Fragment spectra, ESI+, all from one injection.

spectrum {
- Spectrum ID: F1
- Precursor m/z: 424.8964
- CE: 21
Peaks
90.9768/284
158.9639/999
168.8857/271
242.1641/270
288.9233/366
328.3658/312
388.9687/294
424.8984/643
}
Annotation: Likely inorganic or metal-containing ion. Retention 1536 s.

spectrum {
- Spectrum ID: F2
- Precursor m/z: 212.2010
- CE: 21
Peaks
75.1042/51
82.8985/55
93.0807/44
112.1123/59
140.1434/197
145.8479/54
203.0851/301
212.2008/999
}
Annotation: Ion formula probably C13H26NO+. This scan alone may not settle the call. Retention 1536 s.

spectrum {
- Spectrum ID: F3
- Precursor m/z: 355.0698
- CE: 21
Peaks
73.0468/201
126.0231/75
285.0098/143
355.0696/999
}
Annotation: Likely siloxane background ion. This scan alone may not settle the call. Retention 1536 s.

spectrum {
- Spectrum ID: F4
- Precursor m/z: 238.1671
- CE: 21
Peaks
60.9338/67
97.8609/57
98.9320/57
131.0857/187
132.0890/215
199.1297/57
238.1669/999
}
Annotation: The ion is C18H21+. The selected precursor is its M+1 isotope peak. Retention 1535 s.

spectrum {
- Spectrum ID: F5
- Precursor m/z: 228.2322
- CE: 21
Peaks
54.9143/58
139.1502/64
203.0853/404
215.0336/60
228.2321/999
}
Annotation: Ion formula probably C14H30NO+. Retention 1531 s.

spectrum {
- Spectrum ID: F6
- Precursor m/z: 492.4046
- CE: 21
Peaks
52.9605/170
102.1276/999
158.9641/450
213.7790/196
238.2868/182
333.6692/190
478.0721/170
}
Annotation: Ion formula probably C30H54NO4+. This scan alone may not settle the call. Some main peaks are unassigned, so the spectrum may be mixed. Retention 1535 s.

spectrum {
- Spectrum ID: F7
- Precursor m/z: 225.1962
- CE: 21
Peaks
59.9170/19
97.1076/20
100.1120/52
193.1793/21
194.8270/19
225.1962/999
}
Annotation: Ion formula probably C13H25N2O+. Retention 1534 s.

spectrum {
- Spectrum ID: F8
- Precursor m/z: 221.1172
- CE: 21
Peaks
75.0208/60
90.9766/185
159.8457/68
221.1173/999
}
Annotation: Ion formula probably C13H17O3+. This scan alone may not settle the call. The spectrum may be mixed. Retention 1535 s.

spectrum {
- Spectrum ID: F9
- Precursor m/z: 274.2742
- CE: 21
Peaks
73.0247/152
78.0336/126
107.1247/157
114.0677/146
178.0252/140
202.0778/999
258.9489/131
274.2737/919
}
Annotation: Ion formula probably C16H36NO2+. Some main peaks are unassigned, so the spectrum may be mixed. Retention 1533 s.

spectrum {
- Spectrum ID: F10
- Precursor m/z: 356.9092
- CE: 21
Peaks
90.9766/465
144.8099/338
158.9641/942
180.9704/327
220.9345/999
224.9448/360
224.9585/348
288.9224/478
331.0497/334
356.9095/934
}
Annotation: Likely inorganic or metal-containing ion. Retention 1536 s.

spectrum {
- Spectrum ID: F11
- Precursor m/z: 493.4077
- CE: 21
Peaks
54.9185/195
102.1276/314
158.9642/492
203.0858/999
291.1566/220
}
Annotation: Ion formula probably C30H54NO4+. The selected precursor is its M+1 isotope peak. Retention 1536 s.

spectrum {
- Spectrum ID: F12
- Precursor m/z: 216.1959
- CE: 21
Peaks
85.9273/264
110.1004/259
154.9548/245
184.1695/956 C11H22NO+ loss of CH4O
198.1857/999 C12H24NO+ loss of H2O
212.0553/279
216.1959/914 C12H26NO2+ (precursor)
}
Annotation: Likely formula C12H25NO2 ([M+H]+, ion C12H26NO2+). This scan alone may not settle the call. Retention 1536 s.

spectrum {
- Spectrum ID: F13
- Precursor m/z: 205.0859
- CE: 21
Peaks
57.0700/230 C4H9+ loss of C8H4O3
64.0688/178
84.9598/235
108.0437/215
134.1774/185
149.0231/999 C8H5O3+ loss of C4H8
}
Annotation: The ion is C12H13O3+. Retention 1534 s.
Chance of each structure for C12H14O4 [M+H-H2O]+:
- Diethyl phthalate, CCOC(=O)c1ccccc1C(=O)OCC (0.30)
- Monobutyl phthalate, CCCCOC(=O)c1ccccc1C(=O)O (0.06)
- other (0.64)

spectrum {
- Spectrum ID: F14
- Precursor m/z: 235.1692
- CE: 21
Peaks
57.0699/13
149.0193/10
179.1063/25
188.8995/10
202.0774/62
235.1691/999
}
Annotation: Ion formula probably C15H23O2+. Retention 1533 s.

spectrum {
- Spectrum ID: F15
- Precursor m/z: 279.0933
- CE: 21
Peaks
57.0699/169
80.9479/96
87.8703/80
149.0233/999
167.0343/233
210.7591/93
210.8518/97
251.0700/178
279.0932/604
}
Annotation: Ion formula probably C18H16OP+. This spectrum alone may not be enough to confirm it. Some main peaks are unassigned, so the spectrum may be mixed. The spectrum may be mixed. Retention 1535 s.

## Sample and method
Source: Homo sapiens; human cytomegalovirus
Mass spectrometer: Thermo Orbitrap Exploris 240
Method: positive mode, reversed phase C18
Strain: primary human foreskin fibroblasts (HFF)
Time: 72 hours post infection
Material: cultured primary fibroblast cells
Treatment: HCMV infection with vehicle (water)
This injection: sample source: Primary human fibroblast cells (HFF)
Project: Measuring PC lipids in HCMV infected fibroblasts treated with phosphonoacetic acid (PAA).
